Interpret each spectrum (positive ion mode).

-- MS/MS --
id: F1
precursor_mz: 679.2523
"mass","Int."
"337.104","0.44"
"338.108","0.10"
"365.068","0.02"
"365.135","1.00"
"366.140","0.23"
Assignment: Formula candidates: C40H39O10+, score 0.16. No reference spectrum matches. Observed at 10.2 min.

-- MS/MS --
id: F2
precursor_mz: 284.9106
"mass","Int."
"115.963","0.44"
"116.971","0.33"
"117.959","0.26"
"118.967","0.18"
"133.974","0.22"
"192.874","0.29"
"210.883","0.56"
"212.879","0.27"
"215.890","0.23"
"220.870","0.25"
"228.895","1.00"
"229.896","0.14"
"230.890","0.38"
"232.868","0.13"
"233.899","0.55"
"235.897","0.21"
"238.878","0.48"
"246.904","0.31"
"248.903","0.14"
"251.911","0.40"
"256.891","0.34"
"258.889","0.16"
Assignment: Reads as inorganic or metal-containing ion. (p = 0.80). Observed at 10.5 min.

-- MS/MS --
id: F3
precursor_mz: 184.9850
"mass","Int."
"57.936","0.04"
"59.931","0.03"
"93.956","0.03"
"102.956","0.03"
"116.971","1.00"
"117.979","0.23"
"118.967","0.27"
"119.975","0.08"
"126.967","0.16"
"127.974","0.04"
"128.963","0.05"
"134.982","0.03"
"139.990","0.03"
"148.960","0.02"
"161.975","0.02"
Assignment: Reads as inorganic or metal-containing ion. (p = 0.80). Observed at 11.1 min.

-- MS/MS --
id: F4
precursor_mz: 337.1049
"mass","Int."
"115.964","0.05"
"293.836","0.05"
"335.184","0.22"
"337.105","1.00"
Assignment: Tentative composition C18H18NaO5+. This ion alone may not settle the call. Observed at 10.9 min.

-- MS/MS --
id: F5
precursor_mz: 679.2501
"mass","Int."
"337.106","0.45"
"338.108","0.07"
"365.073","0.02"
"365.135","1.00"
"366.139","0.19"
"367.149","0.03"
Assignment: Formula candidates: C29H43O18+, score 0.10. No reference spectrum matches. Observed at 11.8 min.

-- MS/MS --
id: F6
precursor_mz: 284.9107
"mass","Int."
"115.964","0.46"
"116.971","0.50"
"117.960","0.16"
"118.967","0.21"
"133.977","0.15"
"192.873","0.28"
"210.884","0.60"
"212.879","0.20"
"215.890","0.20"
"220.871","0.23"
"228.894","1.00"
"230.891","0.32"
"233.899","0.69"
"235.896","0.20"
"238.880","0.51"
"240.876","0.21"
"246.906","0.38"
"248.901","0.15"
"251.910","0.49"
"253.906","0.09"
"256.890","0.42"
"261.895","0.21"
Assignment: Reads as inorganic or metal-containing ion. (p = 0.80). Observed at 11.4 min.

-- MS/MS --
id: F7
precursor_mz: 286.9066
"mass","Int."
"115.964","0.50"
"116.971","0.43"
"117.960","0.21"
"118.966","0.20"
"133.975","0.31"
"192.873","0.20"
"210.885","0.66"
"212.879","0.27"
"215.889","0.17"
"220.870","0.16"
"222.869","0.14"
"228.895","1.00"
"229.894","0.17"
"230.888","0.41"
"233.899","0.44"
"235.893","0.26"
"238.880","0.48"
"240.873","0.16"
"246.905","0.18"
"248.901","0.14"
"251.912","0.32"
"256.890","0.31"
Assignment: Reads as inorganic or metal-containing ion. (p = 0.80). Observed at 11.7 min.

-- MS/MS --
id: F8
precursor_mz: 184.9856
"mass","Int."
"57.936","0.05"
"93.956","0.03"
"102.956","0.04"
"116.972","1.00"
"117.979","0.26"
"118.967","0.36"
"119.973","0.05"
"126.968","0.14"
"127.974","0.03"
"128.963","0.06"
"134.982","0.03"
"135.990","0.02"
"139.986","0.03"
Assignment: Reads as inorganic or metal-containing ion. (p = 0.80). Observed at 11.6 min.

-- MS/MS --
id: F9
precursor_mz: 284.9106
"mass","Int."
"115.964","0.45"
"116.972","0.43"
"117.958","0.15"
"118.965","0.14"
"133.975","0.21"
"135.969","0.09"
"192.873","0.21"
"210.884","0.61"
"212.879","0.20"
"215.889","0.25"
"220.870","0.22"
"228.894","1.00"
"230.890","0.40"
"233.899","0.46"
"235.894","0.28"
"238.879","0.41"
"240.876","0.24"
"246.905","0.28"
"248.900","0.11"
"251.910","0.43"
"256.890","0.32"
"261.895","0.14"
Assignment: Reads as inorganic or metal-containing ion. (p = 0.80). Observed at 12.1 min.

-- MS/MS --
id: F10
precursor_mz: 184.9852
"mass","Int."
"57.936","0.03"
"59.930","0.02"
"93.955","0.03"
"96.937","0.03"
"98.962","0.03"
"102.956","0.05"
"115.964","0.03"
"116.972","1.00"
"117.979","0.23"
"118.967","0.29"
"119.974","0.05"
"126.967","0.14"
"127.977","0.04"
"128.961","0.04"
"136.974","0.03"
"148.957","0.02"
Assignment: Reads as inorganic or metal-containing ion. (p = 0.80). Observed at 10.6 min.

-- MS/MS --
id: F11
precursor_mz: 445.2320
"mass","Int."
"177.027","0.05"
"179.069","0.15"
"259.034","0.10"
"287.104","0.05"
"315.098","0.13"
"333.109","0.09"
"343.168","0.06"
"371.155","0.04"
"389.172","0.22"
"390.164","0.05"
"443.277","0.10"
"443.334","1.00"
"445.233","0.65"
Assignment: Tentative composition C20H39NaO7P+. Observed at 11.7 min.

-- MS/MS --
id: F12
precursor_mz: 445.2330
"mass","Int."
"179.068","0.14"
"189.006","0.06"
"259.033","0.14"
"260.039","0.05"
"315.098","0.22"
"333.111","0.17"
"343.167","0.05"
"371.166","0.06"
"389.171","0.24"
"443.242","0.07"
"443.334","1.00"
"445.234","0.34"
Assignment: Tentative composition C20H39NaO7P+. Observed at 11.0 min.

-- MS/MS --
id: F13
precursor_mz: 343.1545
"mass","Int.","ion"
"105.033","0.79","C7H5O+"
"106.035","0.05",""
"163.076","1.00","C10H11O2+ (loss of C10H12O3)"
"164.075","0.06",""
"341.266","0.10",""
Assignment: Tentatively Di(propylene glycol) dibenzoate, CC(COCC(C)OC(=O)c1ccccc1)OC(=O)c1ccccc1 (C20H22O5, [M+H]+). Likely class: Benzene and substituted derivatives. (p = 0.61). Observed at 9.4 min.
Chance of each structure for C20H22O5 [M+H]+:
  Di(propylene glycol) dibenzoate, CC(COCC(C)OC(=O)c1ccccc1)OC(=O)c1ccccc1 (61%)
  2-(2-benzoyloxypropoxy)propyl benzoate, CC(COC(=O)c1ccccc1)OCC(C)OC(=O)c1ccccc1 (11%)
  3-(3-benzoyloxypropoxy)propyl benzoate, O=C(OCCCOCCCOC(=O)c1ccccc1)c1ccccc1 (10%)
  2-(1-benzoyloxypropan-2-yloxy)propyl benzoate, CC(COC(=O)c1ccccc1)OC(C)COC(=O)c1ccccc1 (9%)
  other (9%)

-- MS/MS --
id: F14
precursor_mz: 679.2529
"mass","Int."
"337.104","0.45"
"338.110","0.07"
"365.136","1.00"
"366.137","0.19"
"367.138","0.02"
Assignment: Formula candidates: C40H39O10+, score 0.18. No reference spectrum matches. Observed at 11.2 min.

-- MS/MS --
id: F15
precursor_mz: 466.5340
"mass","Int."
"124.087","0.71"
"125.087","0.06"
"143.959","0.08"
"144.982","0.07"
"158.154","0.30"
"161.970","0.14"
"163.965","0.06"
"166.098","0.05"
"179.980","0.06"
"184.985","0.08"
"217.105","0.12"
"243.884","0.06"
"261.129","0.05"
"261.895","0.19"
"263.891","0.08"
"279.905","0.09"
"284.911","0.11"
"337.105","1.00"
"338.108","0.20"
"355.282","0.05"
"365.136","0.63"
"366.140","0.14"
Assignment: Tentative composition C32H68N+. This scan alone may not settle the call. Some main peaks are unassigned, so the spectrum may be mixed. Observed at 10.9 min.

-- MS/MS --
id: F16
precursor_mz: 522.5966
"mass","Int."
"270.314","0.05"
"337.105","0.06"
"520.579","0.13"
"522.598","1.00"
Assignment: Composition C36H76N+; not identified further. Observed at 9.6 min.

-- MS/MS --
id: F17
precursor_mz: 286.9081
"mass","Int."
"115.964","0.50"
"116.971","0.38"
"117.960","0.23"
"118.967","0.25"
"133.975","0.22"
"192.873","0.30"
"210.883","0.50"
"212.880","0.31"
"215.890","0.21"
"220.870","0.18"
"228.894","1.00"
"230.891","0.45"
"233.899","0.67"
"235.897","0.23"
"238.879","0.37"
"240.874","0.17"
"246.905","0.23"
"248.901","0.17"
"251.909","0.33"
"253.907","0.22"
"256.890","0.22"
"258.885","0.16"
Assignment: Reads as inorganic or metal-containing ion. (p = 0.80). Observed at 10.4 min.

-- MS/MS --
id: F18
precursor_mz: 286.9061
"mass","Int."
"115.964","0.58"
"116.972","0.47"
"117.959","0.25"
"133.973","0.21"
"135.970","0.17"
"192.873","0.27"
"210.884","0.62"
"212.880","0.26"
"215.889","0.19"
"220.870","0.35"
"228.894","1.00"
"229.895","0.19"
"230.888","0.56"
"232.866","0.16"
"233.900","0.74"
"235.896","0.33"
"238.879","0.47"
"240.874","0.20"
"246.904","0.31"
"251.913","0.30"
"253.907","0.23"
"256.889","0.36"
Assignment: Reads as inorganic or metal-containing ion. (p = 0.80). Observed at 11.4 min.

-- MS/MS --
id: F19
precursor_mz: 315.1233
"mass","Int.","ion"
"105.033","0.48","C7H5O+"
"106.036","0.03",""
"149.059","1.00","C9H9O2+ (loss of C9H10O3)"
"150.062","0.10",""
"268.099","0.03",""
Assignment: Likely Diethylene glycol dibenzoate, O=C(OCCOCCOC(=O)c1ccccc1)c1ccccc1 or a close isomer (C18H18O5, [M+H]+). (p = 0.89). Observed at 9.3 min.
Chance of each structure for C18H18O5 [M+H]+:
  Diethylene glycol dibenzoate, O=C(OCCOCCOC(=O)c1ccccc1)c1ccccc1 (42%)
  other (58%)

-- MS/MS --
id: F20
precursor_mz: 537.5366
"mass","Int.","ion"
"281.297","0.18","C18H37N2+"
"282.279","1.00","C18H36NO+"
"283.283","0.24",""
"299.305","0.26","C18H39N2O+"
"300.311","0.03",""
"309.814","0.07",""
"318.793","0.10",""
"336.802","0.19",""
"337.172","0.04",""
"337.810","0.05",""
"354.813","0.10",""
"363.791","0.07",""
"381.798","0.22",""
"397.797","0.03",""
"408.789","0.08",""
"415.807","0.04",""
"426.799","0.22",""
"444.809","0.07",""
"453.784","0.03",""
"471.792","0.03",""
"489.807","0.12",""
"537.538","0.03","precursor"
Assignment: Tentatively N-[2-(hexadecanoylamino)ethyl]hexadecanamide, CCCCCCCCCCCCCCCC(=O)NCCNC(=O)CCCCCCCCCCCCCCC or a related isomer (C34H68N2O2, [M+H]+). (p = 0.65). Observed at 11.3 min.
Chance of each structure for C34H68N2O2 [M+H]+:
  N-[2-(hexadecanoylamino)ethyl]hexadecanamide, CCCCCCCCCCCCCCCC(=O)NCCNC(=O)CCCCCCCCCCCCCCC (65%)
  other (35%)

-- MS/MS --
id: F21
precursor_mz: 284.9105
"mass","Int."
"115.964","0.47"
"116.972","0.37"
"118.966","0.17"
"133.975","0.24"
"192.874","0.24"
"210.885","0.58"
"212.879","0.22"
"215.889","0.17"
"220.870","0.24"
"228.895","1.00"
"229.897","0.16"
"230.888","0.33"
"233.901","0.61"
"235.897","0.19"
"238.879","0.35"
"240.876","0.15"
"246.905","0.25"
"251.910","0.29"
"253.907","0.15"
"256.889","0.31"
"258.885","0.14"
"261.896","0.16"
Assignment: Reads as inorganic or metal-containing ion. (p = 0.80). Observed at 11.0 min.

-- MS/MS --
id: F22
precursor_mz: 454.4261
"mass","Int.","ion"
"85.102","0.07","C6H13+"
"105.032","0.05","C7H5O+"
"121.101","0.15","C9H13+"
"138.128","0.44","C9H16N+"
"149.060","0.17",""
"166.123","0.29","C10H16NO+"
"167.124","0.08",""
"184.134","0.57","C10H18NO2+"
"185.136","0.05",""
"268.300","0.24","C18H38N+ (loss of C10H18O3)"
"270.316","1.00","C18H40N+ (loss of C10H16O3)"
"271.318","0.19",""
"337.104","0.09",""
"408.421","0.34","C27H54NO+ (loss of CH2O2)"
"409.428","0.12",""
"436.417","0.25","C28H54NO2+ (loss of H2O)"
"437.427","0.05",""
"452.524","0.13",""
Assignment: Tentatively 10-(octadecylamino)-10-oxodecanoic acid, CCCCCCCCCCCCCCCCCCNC(=O)CCCCCCCCC(=O)O or a related isomer (C28H55NO3, [M+H]+). Likely class: Fatty Acyls. This scan alone may not settle the call. (p = 0.63). Observed at 9.2 min.
Chance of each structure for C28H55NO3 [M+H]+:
  10-(octadecylamino)-10-oxodecanoic acid, CCCCCCCCCCCCCCCCCCNC(=O)CCCCCCCCC(=O)O (63%)
  other (37%)

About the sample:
Instrument: maXis
Preparation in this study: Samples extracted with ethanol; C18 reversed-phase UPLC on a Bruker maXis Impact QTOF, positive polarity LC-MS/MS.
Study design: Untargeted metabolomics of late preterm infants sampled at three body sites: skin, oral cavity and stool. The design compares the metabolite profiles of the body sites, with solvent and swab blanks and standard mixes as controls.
Method: C18 RP-UPLC maXis Impact positive mode
Material: standard mix
Run type: standard
Tags: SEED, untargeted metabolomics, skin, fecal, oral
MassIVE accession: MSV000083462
